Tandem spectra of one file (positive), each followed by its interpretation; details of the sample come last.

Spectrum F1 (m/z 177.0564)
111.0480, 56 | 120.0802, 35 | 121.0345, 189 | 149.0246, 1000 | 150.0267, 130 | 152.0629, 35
Tentative composition C7H13O3S+. Possibly formed in the source. Some main peaks are unassigned, so the spectrum may be mixed. RT 4.9 min.

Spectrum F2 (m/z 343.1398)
106.0306, 162 | 124.0460, 162 | 174.0995, 69 | 175.0873, 1000 (C10H11N2O+) | 176.0947, 238 | 177.0968, 72 | 181.1731, 94 | 221.0882, 58 | 332.2243, 48 | 341.1096, 51
[M+H]+ of C17H18N4O4; best candidate, uncertain: 2,5-bis(pyridine-3-carbonylamino)pentanoic acid, O=C(NCCCC(NC(=O)c1cccnc1)C(=O)O)c1cccnc1. A better scan would help confirm this. RT 2.7 min.
Candidates for C17H18N4O4 [M+H]+, with the chance of each: 2,5-bis(pyridine-3-carbonylamino)pentanoic acid, O=C(NCCCC(NC(=O)c1cccnc1)C(=O)O)c1cccnc1 0.64 | something else 0.36

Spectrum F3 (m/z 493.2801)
112.1166, 94 | 155.1193, 316 | 156.1260, 116 | 214.1871, 156 | 229.1995, 175 | 251.0703, 244 (C16H11O3+) | 265.0862, 1000 (C17H13O3+) | 266.0918, 135 | 464.2578, 108 (C27H34N3O4+ (loss of CH3N)) | 493.2798, 603 (C28H37N4O4+ precursor)
Ion C28H37N4O4+, likely [M+H]+ of C28H36N4O4; structure open. A better scan would help confirm this. RT 2.9 min.
Candidates for C28H36N4O4 [M+H]+, with the chance of each: O=C1C2c3cc(ccc3OC2c2ccc(O)cc2)C2CC(O)=NCCCN1CCCCNCCCN2 0.22 | O=C1CC2NCCCNCCCCN(CCCN1)C(=O)C=Cc1ccc(O)c(c1)Oc1ccc2cc1 0.12 | O=C1CC2NCCCNCCCCN(CCCN1)C(=O)C1c3c(cccc32)OC1c1ccc(O)cc1 0.12 | something else 0.54

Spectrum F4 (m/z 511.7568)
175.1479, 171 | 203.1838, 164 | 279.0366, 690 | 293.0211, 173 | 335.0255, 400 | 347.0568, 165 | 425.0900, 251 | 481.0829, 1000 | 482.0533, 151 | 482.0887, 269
No annotation. RT 4.8 min.

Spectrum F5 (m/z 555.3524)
147.1211, 72 | 149.1320, 69 (C11H17+) | 181.1225, 65 (C11H17O2+) | 195.1360, 130 (C12H19O2+) | 201.1623, 80 (C15H21+) | 203.1806, 100 (C15H23+) | 215.1861, 126 | 221.1550, 67 (C14H21O2+) | 357.2764, 1000 (C24H37O2+) | 358.2788, 307
Tentatively CC(CCC(=O)O)C1CCC2C3CCC4CC(OC5OC(CO)C(O)C(O)C5O)CCC4(C)C3CC(O)C12C or a related isomer (C30H50O9, [M+H]+). RT 5.0 min.
Candidates for C30H50O9 [M+H]+, with the chance of each: CC(CCC(=O)O)C1CCC2C3CC(OC4OC(CO)C(O)C(O)C4O)C4CC(O)CCC4(C)C3CCC12C 0.15 | CC(CCC(=O)O)C1CCC2C3CCC4CC(OC5OC(CO)C(O)C(O)C5O)CCC4(C)C3CC(O)C12C 0.09 | chenodeoxycholic acid-3-O-glucoside, CC(CCC(=O)O)C1CCC2C3C(O)CC4CC(OC5OC(CO)C(O)C(O)C5O)CCC4(C)C3CCC12C 0.06 | something else 0.70

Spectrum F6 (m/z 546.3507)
104.0816, 58 | 104.1092, 330 | 146.9839, 314 (C4H4O4P+) | 184.0725, 115 | 341.3013, 178 (C21H41O3+) | 342.3105, 111 | 487.2780, 1000 (C23H45NaO7P+ (loss of C3H9N)) | 488.2813, 334 | 489.2838, 83 | 546.3569, 73 (C26H54NNaO7P+ precursor)
Tentatively the lipid LPC 18:0 (C26H54NO7P, [M+Na]+). RT 6.4 min.

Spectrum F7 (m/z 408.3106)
159.1223, 265 | 199.1499, 129 | 213.1676, 169 | 241.1556, 144 | 319.2448, 132 | 337.2527, 681 (C24H33O+ (loss of H9NO3)) | 338.2579, 213 | 355.2595, 1000 (C24H35O2+ (loss of 2 H2O + NH3)) | 356.2604, 354 | 373.2731, 250 (C24H37O3+ (loss of H2O + NH3))
Tentative composition C24H42NO4+. RT 5.3 min.

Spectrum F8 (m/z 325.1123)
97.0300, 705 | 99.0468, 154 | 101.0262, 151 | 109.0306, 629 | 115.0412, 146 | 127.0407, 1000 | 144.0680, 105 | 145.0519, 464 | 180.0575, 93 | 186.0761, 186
The ion is C12H21O10+. Some main peaks are unassigned, so the spectrum may be mixed. RT 0.3 min.

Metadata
Source given for the study: animalia
Mass spectrometer: maXis
Preparation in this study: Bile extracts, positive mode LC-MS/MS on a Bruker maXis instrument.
Material: bile
Method: positive mode LC-MS/MS, maXis
Dataset: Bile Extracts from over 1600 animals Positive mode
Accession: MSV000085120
